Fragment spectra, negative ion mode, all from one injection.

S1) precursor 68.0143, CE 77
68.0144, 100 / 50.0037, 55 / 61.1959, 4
Likely formula C3H3NO ([M-H]-, ion C3H2NO-). A better scan would help confirm this. Confidence 0.90. Retention time: 19.7 min.
Chance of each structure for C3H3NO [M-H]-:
- 2-aminocycloprop-2-en-1-one, Nc1cc1=O, p=4%
- Propiolamide, C#CC(N)=O, p=4%
- Acetyl cyanide, CC(=O)C#N, p=3%
- other, p=89%
Peaks:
- m/z 50.0037 C3N- (loss of H2O)
- m/z 68.0144 precursor

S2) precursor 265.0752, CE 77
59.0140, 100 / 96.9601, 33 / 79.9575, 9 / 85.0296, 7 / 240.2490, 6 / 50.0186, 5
Composition C10H17O6S-; not identified further. A better scan would help confirm this. Confidence 0.91. Retention time: 19.7 min.
Peaks:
- m/z 59.0140 C2H3O2-
- m/z 85.0296 C4H5O2-
- m/z 96.9601 HO4S-

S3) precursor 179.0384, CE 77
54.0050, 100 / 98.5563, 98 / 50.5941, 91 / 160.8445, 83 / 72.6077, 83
Composition C6H11O4S-; not identified further. A better scan would help confirm this. Much of the strong signal is not assigned to this ion. Retention time: 19.7 min.

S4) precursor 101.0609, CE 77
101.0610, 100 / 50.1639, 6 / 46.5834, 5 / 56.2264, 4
Tentative composition C5H9O2-. A better scan would help confirm this. Retention time: 19.7 min.

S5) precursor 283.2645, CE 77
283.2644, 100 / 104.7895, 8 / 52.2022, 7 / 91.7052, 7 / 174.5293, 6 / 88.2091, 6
Composition C18H35O2-; not identified further. A better scan would help confirm this. Retention time: 19.7 min.

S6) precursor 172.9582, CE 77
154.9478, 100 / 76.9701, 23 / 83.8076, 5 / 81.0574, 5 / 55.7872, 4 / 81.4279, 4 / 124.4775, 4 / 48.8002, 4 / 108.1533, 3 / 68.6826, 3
Tentative composition C2H5O5S2-. A better scan would help confirm this. Confidence 0.70. Retention time: 19.6 min.
Peaks:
- m/z 76.9701 CHO2S- (loss of CH4O3S)
- m/z 154.9478 C2H3O4S2- (loss of H2O)

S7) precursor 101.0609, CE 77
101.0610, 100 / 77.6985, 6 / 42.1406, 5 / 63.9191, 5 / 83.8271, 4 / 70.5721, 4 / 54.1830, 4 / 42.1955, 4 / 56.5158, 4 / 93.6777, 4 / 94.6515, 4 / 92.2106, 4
Tentative composition C5H9O2-. A better scan would help confirm this. Retention time: 19.7 min.

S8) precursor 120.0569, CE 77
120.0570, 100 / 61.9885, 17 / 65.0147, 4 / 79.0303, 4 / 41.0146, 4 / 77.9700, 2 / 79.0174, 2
Composition C6H6N3-; not identified further. Retention time: 19.8 min.

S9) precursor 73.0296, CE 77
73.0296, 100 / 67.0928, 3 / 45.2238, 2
Composition C3H5O2-; not identified further. A better scan would help confirm this. Retention time: 19.7 min.

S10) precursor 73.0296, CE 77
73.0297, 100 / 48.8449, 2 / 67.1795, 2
Composition C3H5O2-; not identified further. A better scan would help confirm this. Retention time: 19.6 min.

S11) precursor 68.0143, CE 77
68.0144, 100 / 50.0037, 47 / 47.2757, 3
Likely formula C3H3NO ([M-H]-, ion C3H2NO-). A better scan would help confirm this. Confidence 0.84. Retention time: 19.7 min.
Peaks:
- m/z 50.0037 C3N- (loss of H2O)
- m/z 68.0144 precursor

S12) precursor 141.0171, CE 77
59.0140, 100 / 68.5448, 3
Composition C4H6NaO4-; not identified further. This ion alone may not settle the call. Confidence 0.91. Retention time: 19.7 min.
Peaks:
- m/z 59.0140 C2H3O2- (loss of C2H3NaO2)

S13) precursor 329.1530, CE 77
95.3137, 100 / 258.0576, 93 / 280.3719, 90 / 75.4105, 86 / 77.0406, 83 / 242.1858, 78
Tentative composition C17H26ClO4-. A better scan would help confirm this. Much of the strong signal is not assigned to this ion. Retention time: 19.8 min.

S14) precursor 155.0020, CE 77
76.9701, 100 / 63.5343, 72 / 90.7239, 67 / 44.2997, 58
Composition C3H7O5S-; not identified further. A better scan would help confirm this. Retention time: 19.7 min.

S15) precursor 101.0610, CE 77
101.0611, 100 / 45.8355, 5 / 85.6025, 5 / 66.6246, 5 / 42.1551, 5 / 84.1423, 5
Composition C5H9O2-; not identified further. A better scan would help confirm this. Retention time: 19.6 min.

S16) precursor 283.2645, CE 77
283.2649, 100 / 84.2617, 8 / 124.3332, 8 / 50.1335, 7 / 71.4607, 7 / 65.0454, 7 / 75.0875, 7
Composition C18H35O2-; not identified further. A better scan would help confirm this. Retention time: 19.7 min.

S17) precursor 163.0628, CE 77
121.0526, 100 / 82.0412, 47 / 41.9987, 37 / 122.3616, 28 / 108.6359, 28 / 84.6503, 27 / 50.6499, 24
Likely formula C7H8N4O ([M-H]-, ion C7H7N4O-). Confidence 0.90. Retention time: 19.8 min.
Peaks:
- m/z 41.9987 CNO-
- m/z 82.0412 C3H4N3- (loss of C4H3NO)
- m/z 121.0526 C5H5N4- (loss of C2H2O)

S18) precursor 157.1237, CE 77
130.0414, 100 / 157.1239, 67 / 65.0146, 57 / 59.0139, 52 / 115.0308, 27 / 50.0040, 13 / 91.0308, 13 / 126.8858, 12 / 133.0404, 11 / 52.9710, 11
Likely formula C9H18O2 ([M-H]-, ion C9H17O2-). Much of the strong signal is not assigned to this ion. The spectrum may be mixed. Retention time: 19.6 min.

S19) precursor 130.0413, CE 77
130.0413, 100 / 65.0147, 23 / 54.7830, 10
Likely formula C7H5N3 ([M-H]-, ion C7H4N3-). A better scan would help confirm this. Confidence 0.78. Retention time: 19.7 min.
Chance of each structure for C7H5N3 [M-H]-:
- 2,5,8-triazabicyclo[5.3.0]deca-1,3,4,6,9-pentaene, C1=CN=c2cc[nH]c2=CN=1, p=13%
- 3,4,8-triazabicyclo[5.3.0]deca-1(7),2,4,5,9-pentaene, C1=Cc2[nH]ccc2C=NN=1, p=4%
- other, p=83%
Peaks:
- m/z 65.0147 C3HN2- (loss of C4H3N)
- m/z 130.0413 precursor

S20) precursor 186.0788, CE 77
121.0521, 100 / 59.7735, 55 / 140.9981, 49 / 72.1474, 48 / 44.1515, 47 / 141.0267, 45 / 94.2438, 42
Tentative composition C9H8N5-. Much of the strong signal is not assigned to this ion. Retention time: 19.6 min.

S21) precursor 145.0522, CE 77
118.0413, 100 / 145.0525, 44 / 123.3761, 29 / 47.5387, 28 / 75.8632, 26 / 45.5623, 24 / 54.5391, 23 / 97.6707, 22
Composition C7H5N4-; not identified further. A better scan would help confirm this. Much of the strong signal is not assigned to this ion. Retention time: 19.7 min.

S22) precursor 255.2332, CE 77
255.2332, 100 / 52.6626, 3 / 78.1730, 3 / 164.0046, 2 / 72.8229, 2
Composition C16H31O2-; not identified further. A better scan would help confirm this. Retention time: 19.7 min.

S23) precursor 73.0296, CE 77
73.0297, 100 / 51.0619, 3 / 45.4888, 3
Composition C3H5O2-; not identified further. A better scan would help confirm this. Retention time: 19.7 min.

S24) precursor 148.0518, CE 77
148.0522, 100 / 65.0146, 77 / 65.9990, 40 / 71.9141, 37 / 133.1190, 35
Likely formula C7H7N3O ([M-H]-, ion C7H6N3O-). Confidence 0.90. Retention time: 19.8 min.
Chance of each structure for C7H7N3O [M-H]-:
- 5-methyl-3H-[1,2,4]triazolo[1,5-a]pyridin-7-one, Cc1cc(=O)cc2nc[nH]n12, p=7%
- 5-methyl-3H-pyrrolo[2,1-f][1,2,4]triazin-4-one, Cc1ccn2nc[nH]c(=O)c12, p=3%
- 3-cyclopropyl-5-oxo-1,4-dihydropyrazole-4-carbonitrile, N#CC1C(=O)NN=C1C1CC1, p=3%
- other, p=87%
Peaks:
- m/z 65.0146 C3HN2- (loss of C4H5NO)
- m/z 65.9990 C3NO- (loss of C4H6N2)
- m/z 148.0522 precursor

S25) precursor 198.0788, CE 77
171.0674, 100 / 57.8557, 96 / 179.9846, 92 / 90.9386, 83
Composition C10H8N5-; not identified further. A better scan would help confirm this. Much of the strong signal is not assigned to this ion. Retention time: 19.7 min.

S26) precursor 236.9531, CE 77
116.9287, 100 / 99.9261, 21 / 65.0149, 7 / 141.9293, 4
Likely inorganic or metal-containing ion. A better scan would help confirm this. Confidence 0.78. Retention time: 19.6 min.

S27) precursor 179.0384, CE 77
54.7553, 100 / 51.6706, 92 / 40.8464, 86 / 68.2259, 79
Composition C6H11O4S-; not identified further. A better scan would help confirm this. Much of the strong signal is not assigned to this ion. Retention time: 19.6 min.

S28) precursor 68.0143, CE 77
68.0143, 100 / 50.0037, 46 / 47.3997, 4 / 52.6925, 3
Likely formula C3H3NO ([M-H]-, ion C3H2NO-). A better scan would help confirm this. Confidence 0.84. Retention time: 19.6 min.
Peaks:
- m/z 50.0037 C3N- (loss of H2O)
- m/z 68.0143 precursor

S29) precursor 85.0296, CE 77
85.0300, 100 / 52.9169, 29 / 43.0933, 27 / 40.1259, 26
Composition C4H5O2-; not identified further. A better scan would help confirm this. Retention time: 19.7 min.

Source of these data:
Organism: Escherichia coli
Mass spectrometer: Thermo Orbitrap Exploris 240
Sample metadata: time: 4 h; dose: 4x MIC; strain: clinical isolate; material: bacterial cell pellet
Data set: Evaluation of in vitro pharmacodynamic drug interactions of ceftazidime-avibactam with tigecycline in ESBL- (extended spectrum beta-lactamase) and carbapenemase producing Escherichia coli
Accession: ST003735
